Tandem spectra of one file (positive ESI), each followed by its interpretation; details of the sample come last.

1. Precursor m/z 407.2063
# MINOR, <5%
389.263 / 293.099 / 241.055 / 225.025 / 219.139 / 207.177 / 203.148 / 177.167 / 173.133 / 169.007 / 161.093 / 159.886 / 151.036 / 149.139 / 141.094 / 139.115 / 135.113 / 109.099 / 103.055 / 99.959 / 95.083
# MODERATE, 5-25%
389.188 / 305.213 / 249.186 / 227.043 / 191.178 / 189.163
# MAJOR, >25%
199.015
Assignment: Tentative composition C20H32NaO7+. Estimated probability 0.54. Eluted at 9.8 min.
Annotated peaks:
  305.213 C19H29O3+
  249.186 C16H25O2+

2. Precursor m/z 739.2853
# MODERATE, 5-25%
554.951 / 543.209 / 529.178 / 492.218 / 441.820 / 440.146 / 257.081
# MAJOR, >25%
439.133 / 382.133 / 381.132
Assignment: Formula candidates: C35H47O17+ (87% of fragment height). Eluted at 10.1 min.

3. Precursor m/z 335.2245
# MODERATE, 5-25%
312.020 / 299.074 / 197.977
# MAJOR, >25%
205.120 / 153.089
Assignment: Tentative composition C18H32NaO4+. Estimated probability 0.54. Eluted at 10.5 min.
Annotated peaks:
  205.120 C11H18NaO2+
  153.089 C7H14NaO2+

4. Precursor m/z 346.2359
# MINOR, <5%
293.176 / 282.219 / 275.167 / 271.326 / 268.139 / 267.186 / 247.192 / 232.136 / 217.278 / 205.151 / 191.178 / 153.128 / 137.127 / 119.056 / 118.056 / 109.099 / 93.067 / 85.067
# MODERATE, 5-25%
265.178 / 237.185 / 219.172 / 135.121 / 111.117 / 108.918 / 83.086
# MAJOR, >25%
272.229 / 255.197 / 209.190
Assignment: Small ions: 111.117 C8H15+, 83.086 C6H11+. Eluted at 10.9 min.

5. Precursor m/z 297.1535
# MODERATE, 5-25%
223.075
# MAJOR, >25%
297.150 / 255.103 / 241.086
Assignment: Ion C19H21O3+, likely [M+H]+ of C19H20O3; structure open. Estimated probability 0.72. Eluted at 11.9 min.
Annotated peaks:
  297.150 C19H21O3+ (precursor)
  255.103 C16H15O3+ (C3H6 lost)
  241.086 C15H13O3+ (C4H8 lost)
  223.075 C15H11O2+ (C4H10O lost)
Ranked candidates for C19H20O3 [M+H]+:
  Dimethyl allyl xanthyletin, C=CC(C)(C)c1cc2cc3c(cc2oc1=O)OC(C)(C)C=C3: 0.13
  none of these: 0.87

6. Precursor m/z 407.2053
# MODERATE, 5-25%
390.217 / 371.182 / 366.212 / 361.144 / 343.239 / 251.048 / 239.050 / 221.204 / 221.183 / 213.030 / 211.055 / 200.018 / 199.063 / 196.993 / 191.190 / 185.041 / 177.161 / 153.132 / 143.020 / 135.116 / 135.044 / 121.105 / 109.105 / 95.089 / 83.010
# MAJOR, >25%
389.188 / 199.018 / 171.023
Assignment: Mass differences fit 2 H2O to 371.182. Eluted at 12.3 min.

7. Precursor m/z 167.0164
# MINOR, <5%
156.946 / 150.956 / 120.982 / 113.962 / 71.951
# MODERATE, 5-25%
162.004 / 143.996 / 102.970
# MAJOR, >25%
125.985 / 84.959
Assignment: Reads as manganese adduct ion (MnC6H10NO+). Estimated probability 0.63. Eluted at 20.0 min.

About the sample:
MS platform: Maxis II HD Bruker q-TOF
Method: filtering window 0.5 Da
Material: NIH natural products library plate 15
Study: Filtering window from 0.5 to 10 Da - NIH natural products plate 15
